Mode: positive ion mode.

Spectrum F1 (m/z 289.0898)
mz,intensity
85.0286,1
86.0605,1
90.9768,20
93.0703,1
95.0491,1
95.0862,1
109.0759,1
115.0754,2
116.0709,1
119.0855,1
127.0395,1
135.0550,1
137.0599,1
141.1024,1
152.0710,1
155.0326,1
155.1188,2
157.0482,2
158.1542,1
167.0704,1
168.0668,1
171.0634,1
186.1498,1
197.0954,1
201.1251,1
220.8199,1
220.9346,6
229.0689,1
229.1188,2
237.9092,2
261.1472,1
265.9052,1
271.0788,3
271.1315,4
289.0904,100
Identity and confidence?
Ion formula probably C10H18NaO8+. This ion alone may not settle the call. RT = 1.1 min

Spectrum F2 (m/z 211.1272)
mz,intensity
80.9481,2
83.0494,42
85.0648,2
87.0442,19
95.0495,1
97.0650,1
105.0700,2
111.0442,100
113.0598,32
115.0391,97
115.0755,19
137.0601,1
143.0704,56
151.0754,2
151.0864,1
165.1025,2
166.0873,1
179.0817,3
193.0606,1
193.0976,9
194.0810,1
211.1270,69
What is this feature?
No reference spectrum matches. No confident formula. RT = 1.1 min

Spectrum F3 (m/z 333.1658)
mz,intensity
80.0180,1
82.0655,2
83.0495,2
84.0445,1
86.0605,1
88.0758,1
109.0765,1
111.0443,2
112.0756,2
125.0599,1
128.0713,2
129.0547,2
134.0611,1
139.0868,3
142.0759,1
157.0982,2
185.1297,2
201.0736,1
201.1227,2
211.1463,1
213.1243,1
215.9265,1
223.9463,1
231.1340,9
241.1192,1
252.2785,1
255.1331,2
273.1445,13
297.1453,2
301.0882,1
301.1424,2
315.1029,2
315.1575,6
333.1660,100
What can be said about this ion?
C14H25N2O7+; most likely C14H24N2O7 as [M+H]+. No structure assigned. (p = 0.84). RT = 1.1 min.
Structure candidates for C14H24N2O7 [M+H]+, most likely first: Spectinomycin, CNC1C(O)C(NC)C2OC3(O)C(=O)CC(C)OC3OC2C1O 0.45; COC1=C(NCCO)CC(O)(CO)CC1=NC(C(=O)O)C(C)O (in silico) 0.04; none of these 0.51
Assigned peaks: m/z 82.0655 C5H8N+; m/z 83.0495 C5H7O+; m/z 84.0445 C4H6NO+; m/z 86.0605 C4H8NO+; m/z 88.0758 C4H10NO+; m/z 109.0765 C6H9N2+; m/z 111.0443 C6H7O2+; m/z 112.0756 C6H10NO+; m/z 125.0599 C7H9O2+; m/z 128.0713 C6H10NO2+; m/z 129.0547 C6H9O3+; m/z 134.0611 C8H8NO+ loss of C6H17NO6; m/z 139.0868 C7H11N2O+ loss of C7H14O6; m/z 157.0982 C7H13N2O2+ loss of C7H12O5; m/z 201.1227 C9H17N2O3+ loss of C5H8O4; m/z 213.1243 C10H17N2O3+ loss of C4H8O4; m/z 231.1340 C10H19N2O4+ loss of C4H6O3; m/z 241.1192 C11H17N2O4+ loss of C3H8O3; m/z 273.1445 C12H21N2O5+ loss of C2H4O2; m/z 297.1453 C14H21N2O5+ loss of 2 H2O; m/z 333.1660 C14H25N2O7+ precursor

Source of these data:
Source given for the study: environmental samples
Mass spectrometer: Q Exactive
Sample metadata: setting: Station M; method: C18 reverse phase, Q Exactive, positive ESI; extract: solid phase extraction (PPL), methanol; material: dissolved organic matter from seawater (PPL extract)
Study: Lab ETNP 2017 and 2018
Repository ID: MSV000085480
